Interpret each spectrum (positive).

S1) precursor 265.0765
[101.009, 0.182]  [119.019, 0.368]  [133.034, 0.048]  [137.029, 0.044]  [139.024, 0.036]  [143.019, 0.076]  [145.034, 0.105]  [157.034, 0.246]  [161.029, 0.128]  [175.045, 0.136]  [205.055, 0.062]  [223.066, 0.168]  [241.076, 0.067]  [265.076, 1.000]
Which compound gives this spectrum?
Losses from the precursor: C2H2O to 223.066, C2H4O2 to 205.055, C5H8O4 to 133.034, C6H10O4 to 119.019. Energy setting: 27.5.

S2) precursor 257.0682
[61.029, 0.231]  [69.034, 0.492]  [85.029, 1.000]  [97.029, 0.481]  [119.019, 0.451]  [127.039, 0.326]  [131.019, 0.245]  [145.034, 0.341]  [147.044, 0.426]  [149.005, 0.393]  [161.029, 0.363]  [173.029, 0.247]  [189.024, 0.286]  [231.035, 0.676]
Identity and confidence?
Fragments with one fitting formula: 127.039 C6H7O3+, 97.029 C5H5O2+, 85.029 C4H5O2+, 69.034 C4H5O+. Energy setting: 27.5.

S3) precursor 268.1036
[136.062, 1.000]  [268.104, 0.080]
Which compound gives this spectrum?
[M+H]+ of C10H13N5O4; a weak lead is Adenosine, Nc1ncnc2c1ncn2C1OC(CO)C(O)C1O or something close to it. Energy setting: 27.5.
Ranked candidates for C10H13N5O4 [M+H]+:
14% 2-(hydroxymethyl)-5-(2-imino-1H-purin-9-yl)oxolane-3,4-diol, N=c1nc2c(c[nH]1)ncn2C1OC(CO)C(O)C1O
8% Adenosine, Nc1ncnc2c1ncn2C1OC(CO)C(O)C1O
8% 2-(6-aminopurin-9-yl)-5-methoxyoxolane-3,4-diol, COC1OC(n2cnc3c(N)ncnc32)C(O)C1O
70% none of these
Fragment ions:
268.104: precursor
136.062: C5H6N5+

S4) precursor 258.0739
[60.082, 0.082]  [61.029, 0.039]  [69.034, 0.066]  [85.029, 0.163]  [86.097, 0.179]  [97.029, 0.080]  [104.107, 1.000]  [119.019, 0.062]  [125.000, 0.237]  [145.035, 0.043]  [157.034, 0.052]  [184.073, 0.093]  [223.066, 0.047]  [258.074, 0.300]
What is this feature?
Fragments with one fitting formula: 104.107 C5H14NO+, 97.029 C5H5O2+, 86.097 C5H12N+, 85.029 C4H5O2+. Commonly read as 104.107 (choline), 85.029 (the acylcarnitine marker), though other structures fit. Formula candidates: C7H17NO7P+ 0.11. Energy setting: 27.5.

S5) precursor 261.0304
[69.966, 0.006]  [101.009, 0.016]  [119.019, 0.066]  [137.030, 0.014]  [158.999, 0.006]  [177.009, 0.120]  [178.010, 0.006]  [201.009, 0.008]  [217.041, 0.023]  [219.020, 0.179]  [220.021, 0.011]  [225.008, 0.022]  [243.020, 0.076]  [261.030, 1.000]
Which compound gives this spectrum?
Losses from the precursor: H2O to 243.020, C2H2O to 219.020, CO2 to 217.041. Energy setting: 27.5.

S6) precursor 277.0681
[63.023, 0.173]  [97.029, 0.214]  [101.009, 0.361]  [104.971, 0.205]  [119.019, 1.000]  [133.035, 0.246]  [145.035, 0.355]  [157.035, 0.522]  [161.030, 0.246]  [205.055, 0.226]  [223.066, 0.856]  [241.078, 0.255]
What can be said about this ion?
Fragments with one fitting formula: 97.029 C5H5O2+, 63.023 C5H3+. Energy setting: 27.5.

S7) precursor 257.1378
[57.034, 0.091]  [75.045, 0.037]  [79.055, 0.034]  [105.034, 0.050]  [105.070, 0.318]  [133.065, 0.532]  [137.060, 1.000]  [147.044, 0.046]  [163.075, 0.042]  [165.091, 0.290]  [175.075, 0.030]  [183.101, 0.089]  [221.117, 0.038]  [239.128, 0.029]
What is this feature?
[M+H]+ of C13H20O5; best candidate, uncertain: 2-[4-(3-Hydroxypropyl)-2-methoxyphenoxy]-1,3-propanediol, COc1cc(CCCO)ccc1OC(CO)CO. Likely class: Phenol ethers. Energy setting: 27.5.
Ranked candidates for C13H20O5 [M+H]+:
63% 2-[4-(3-Hydroxypropyl)-2-methoxyphenoxy]-1,3-propanediol, COc1cc(CCCO)ccc1OC(CO)CO
37% none of these
Fragment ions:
183.101: C10H15O3+
165.091: C10H13O2+
163.075: C10H11O2+
137.060: C8H9O2+
133.065: C9H9O+
105.070: C8H9+
105.034: C7H5O+
57.034: C3H5O+

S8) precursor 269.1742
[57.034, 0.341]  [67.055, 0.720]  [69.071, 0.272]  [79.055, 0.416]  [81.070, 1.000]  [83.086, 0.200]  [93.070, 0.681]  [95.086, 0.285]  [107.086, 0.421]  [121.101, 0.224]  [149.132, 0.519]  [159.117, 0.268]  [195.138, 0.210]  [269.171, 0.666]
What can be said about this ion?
Fragments with one fitting formula: 149.132 C11H17+, 121.101 C9H13+, 107.086 C8H11+, 95.086 C7H11+, 93.070 C7H9+, 83.086 C6H11+, 81.070 C6H9+, 79.055 C6H7+, 69.071 C5H9+. Energy setting: 27.5.
